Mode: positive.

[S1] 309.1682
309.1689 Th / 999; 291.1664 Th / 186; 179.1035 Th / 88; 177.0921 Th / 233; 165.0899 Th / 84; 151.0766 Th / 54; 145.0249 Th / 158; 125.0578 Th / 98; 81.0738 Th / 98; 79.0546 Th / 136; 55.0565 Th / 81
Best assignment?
Ion C15H26NaO5+, likely [M+Na]+ of C15H26O5; structure open. This ion alone may not settle the call. It comes off at 1192 s.
Assigned peaks: 79.0546 C6H7+; 125.0578 C5H10NaO2+; 151.0766 C9H11O2+; 179.1035 C9H16NaO2+; 309.1689 C15H26NaO5+ precursor

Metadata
Source given for the study: vinegar
Mass spectrometer: Agilent 5977B,  TripleTOF5600
Material: commercial vinegar
Dataset: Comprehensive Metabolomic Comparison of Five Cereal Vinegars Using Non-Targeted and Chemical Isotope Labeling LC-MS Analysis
